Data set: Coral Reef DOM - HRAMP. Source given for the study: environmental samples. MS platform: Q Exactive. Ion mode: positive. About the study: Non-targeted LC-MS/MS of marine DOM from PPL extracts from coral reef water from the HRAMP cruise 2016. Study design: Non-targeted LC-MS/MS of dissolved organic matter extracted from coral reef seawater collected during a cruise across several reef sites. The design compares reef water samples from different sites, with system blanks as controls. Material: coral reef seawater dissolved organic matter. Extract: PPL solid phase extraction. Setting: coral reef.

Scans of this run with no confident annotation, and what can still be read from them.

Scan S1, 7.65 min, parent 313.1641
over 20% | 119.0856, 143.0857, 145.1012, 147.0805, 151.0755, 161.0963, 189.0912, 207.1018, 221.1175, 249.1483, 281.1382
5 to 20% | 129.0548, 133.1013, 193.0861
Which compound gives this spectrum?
By mass alone: 145.1012 C11H13+, 143.0857 C11H11+, 133.1013 C10H13+, 129.0548 C6H9O3+, 119.0856 C9H11+.

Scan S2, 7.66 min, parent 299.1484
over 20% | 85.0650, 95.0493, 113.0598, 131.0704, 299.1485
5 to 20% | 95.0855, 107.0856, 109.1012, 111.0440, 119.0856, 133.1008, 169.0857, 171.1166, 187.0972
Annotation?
By mass alone: 133.1008 C10H13+, 131.0704 C6H11O3+, 119.0856 C9H11+, 113.0598 C6H9O2+, 111.0440 C6H7O2+, 109.1012 C8H13+, 107.0856 C8H11+, 95.0855 C7H11+, 95.0493 C6H7O+, 85.0650 C5H9O+.

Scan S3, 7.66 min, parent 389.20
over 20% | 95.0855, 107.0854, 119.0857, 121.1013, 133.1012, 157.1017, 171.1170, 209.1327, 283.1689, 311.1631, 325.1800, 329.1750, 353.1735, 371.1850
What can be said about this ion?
By mass alone: 171.1170 C13H15+, 157.1017 C12H13+, 133.1012 C10H13+, 121.1013 C9H13+, 119.0857 C9H11+, 107.0854 C8H11+, 95.0855 C7H11+.

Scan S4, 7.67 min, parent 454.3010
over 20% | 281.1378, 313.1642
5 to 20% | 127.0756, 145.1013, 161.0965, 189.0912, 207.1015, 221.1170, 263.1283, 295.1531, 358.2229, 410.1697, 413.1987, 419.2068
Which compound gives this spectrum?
By mass alone: 145.1013 C11H13+, 127.0756 C7H11O2+.

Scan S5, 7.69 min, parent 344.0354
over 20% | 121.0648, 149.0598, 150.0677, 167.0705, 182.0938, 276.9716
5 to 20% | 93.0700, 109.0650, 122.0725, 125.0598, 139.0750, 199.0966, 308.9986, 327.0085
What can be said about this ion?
By mass alone: 125.0598 C7H9O2+, 121.0648 C8H9O+, 109.0650 C7H9O+, 93.0700 C7H9+.

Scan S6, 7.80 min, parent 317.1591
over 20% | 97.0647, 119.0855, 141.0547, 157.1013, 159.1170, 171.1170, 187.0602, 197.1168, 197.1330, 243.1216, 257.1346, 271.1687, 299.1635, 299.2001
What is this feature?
By mass alone: 171.1170 C13H15+, 159.1170 C12H15+, 141.0547 C7H9O3+, 119.0855 C9H11+, 97.0647 C6H9O+.

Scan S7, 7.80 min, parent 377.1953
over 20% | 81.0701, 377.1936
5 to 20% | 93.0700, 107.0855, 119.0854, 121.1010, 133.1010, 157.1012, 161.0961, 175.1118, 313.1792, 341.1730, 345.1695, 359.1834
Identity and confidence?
By mass alone: 157.1012 C12H13+, 133.1010 C10H13+, 121.1010 C9H13+, 119.0854 C9H11+, 107.0855 C8H11+, 93.0700 C7H9+, 81.0701 C6H9+.

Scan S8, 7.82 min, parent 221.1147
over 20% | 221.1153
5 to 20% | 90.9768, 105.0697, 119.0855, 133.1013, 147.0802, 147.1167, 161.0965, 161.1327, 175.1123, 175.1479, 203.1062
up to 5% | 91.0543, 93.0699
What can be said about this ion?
By mass alone: 93.0699 C7H9+.
